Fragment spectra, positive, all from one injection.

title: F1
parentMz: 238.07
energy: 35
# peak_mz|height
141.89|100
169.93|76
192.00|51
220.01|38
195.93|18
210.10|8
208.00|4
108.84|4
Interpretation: Tentative composition C11H12NO5+. The call may need more than this one scan. RT = 65.1 min

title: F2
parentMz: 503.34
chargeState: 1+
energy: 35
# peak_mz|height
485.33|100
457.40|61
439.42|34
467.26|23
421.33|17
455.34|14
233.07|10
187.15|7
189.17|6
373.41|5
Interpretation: Tentative composition C30H47O6+. The call may need more than this one scan. RT = 70.8 min

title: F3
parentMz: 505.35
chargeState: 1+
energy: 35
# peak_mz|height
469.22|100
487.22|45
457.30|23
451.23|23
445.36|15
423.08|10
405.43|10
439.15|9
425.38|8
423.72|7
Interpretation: Tentative composition C30H49O6+. The call may need more than this one scan. RT = 69.9 min

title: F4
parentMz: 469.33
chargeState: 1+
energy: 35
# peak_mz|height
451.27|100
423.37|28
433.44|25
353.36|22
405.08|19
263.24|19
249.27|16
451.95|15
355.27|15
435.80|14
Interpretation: Tentative composition C30H45O4+. The call may need more than this one scan. RT = 64.2 min

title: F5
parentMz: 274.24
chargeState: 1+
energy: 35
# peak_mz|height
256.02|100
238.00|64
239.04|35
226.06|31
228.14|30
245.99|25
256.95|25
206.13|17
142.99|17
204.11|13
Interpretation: Tentative composition C15H32NO3+. The call may need more than this one scan. RT = 60.0 min

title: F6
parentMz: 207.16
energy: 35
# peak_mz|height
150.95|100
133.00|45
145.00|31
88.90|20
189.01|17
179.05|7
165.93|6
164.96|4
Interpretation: Tentative composition C10H23O4+. The call may need more than this one scan. RT = 63.0 min

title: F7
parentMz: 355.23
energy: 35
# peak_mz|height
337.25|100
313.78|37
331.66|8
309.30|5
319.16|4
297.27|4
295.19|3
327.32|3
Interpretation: Tentative composition C23H31O3+. The call may need more than this one scan. RT = 70.4 min

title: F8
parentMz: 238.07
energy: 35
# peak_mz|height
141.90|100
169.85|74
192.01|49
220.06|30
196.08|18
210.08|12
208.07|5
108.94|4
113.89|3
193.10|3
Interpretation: Tentative composition C11H12NO5+. The call may need more than this one scan. RT = 63.3 min

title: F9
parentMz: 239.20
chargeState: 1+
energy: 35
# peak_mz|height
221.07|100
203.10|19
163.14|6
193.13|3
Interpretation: Tentative composition C15H27O2+. The call may need more than this one scan. RT = 59.9 min

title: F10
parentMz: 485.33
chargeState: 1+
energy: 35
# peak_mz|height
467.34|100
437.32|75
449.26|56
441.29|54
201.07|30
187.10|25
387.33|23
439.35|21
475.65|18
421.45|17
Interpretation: Tentative composition C30H45O5+. The call may need more than this one scan. RT = 67.2 min

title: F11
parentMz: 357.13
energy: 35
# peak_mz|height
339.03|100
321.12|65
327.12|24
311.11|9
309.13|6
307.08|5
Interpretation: Tentative composition C20H21O6+. The call may need more than this one scan. RT = 59.7 min

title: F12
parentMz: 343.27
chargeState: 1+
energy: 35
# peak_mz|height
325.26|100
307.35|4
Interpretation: Tentative composition C20H39O2S+. The call may need more than this one scan. RT = 72.7 min

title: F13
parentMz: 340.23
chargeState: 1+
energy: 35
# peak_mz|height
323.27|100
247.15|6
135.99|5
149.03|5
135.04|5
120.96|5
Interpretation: Tentative composition C19H34NO2S+. The call may need more than this one scan. RT = 67.8 min

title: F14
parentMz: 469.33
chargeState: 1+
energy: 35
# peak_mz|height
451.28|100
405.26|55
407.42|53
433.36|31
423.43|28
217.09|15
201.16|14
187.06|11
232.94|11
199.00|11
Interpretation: Tentative composition C30H45O4+. The call may need more than this one scan. RT = 69.6 min

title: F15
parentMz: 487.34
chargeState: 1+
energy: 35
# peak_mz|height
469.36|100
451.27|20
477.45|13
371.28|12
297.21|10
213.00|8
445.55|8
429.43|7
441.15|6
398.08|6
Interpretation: Tentative composition C30H47O5+. The call may need more than this one scan. RT = 64.2 min

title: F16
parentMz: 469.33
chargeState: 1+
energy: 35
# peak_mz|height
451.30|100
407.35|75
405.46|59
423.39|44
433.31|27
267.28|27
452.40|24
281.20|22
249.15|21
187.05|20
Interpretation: Tentative composition C30H45O4+. The call may need more than this one scan. RT = 65.8 min

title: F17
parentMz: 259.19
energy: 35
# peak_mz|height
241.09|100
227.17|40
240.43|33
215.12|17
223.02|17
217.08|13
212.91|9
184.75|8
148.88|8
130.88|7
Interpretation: Tentative composition C14H27O4+. The call may need more than this one scan. RT = 67.2 min

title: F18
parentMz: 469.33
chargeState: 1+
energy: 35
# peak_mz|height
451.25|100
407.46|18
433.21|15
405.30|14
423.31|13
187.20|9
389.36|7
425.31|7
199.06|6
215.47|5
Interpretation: Tentative composition C30H45O4+. The call may need more than this one scan. RT = 66.3 min

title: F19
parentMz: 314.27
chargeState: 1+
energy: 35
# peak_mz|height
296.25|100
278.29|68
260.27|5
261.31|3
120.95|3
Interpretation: Tentative composition C18H36NO3+. The call may need more than this one scan. RT = 61.6 min

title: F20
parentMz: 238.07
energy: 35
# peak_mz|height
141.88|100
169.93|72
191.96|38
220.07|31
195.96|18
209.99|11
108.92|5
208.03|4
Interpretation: Tentative composition C11H12NO5+. The call may need more than this one scan. RT = 61.8 min

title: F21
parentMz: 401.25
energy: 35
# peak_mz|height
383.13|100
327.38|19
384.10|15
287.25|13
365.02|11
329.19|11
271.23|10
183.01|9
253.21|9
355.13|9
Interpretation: Tentative composition C21H37O7+. The call may need more than this one scan. RT = 63.3 min

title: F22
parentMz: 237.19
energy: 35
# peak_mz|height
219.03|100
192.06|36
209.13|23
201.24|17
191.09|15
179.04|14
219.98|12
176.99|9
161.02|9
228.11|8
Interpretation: Tentative composition C15H25O2+. The call may need more than this one scan. RT = 67.3 min

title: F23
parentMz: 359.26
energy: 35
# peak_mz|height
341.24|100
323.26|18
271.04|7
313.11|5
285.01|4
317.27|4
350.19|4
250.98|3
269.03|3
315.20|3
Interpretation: Tentative composition C23H35O3+. The call may need more than this one scan. RT = 65.1 min

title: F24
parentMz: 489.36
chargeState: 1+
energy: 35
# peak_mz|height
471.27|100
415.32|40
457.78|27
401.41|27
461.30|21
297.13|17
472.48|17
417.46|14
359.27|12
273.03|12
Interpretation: Tentative composition C30H49O5+. The call may need more than this one scan. RT = 75.8 min

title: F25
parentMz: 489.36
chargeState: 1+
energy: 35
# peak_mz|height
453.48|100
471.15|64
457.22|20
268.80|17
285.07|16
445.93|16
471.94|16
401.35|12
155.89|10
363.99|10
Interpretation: Tentative composition C30H49O5+. The call may need more than this one scan. RT = 57.7 min

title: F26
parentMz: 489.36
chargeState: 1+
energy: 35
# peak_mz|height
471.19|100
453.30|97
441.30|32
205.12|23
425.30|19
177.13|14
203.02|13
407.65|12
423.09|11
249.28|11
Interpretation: Tentative composition C30H49O5+. The call may need more than this one scan. RT = 60.9 min

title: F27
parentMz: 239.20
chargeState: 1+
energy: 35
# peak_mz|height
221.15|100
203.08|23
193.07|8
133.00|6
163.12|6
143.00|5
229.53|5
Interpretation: Tentative composition C15H27O2+. The call may need more than this one scan. RT = 60.3 min

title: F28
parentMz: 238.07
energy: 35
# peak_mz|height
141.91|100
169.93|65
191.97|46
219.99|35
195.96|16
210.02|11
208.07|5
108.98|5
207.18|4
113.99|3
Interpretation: Tentative composition C11H12NO5+. The call may need more than this one scan. RT = 58.3 min

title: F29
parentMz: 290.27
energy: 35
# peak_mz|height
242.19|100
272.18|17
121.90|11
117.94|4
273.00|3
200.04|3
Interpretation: Tentative composition C16H36NO3+. The call may need more than this one scan. RT = 62.0 min

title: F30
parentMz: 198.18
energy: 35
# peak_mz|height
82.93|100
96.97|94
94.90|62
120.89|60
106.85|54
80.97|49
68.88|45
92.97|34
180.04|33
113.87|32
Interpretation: Tentative composition C12H24NO+. The call may need more than this one scan. RT = 74.5 min

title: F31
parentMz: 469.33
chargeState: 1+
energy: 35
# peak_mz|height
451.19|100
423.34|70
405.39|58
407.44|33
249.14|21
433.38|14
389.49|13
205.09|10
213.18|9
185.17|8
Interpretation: Tentative composition C30H45O4+. The call may need more than this one scan. RT = 70.0 min

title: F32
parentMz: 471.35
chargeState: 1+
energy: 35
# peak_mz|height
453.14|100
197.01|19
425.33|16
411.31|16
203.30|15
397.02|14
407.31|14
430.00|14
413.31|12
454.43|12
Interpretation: Tentative composition C30H47O4+. The call may need more than this one scan. RT = 58.2 min

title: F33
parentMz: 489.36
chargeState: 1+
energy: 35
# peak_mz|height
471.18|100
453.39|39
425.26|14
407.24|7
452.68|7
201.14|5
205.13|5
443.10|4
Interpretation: Tentative composition C30H49O5+. The call may need more than this one scan. RT = 58.8 min

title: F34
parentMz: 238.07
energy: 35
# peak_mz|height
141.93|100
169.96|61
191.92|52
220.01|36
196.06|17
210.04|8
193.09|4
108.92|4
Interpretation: Tentative composition C11H12NO5+. The call may need more than this one scan. RT = 64.0 min

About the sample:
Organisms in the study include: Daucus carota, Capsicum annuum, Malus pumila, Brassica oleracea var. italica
MS platform: LTQ-FT (Thermo Fisher Scientific)
Run details: organism: Fragaria x ananassa; isolate: KDRI2022_SE62_KP015; tissue: fruit
Dataset: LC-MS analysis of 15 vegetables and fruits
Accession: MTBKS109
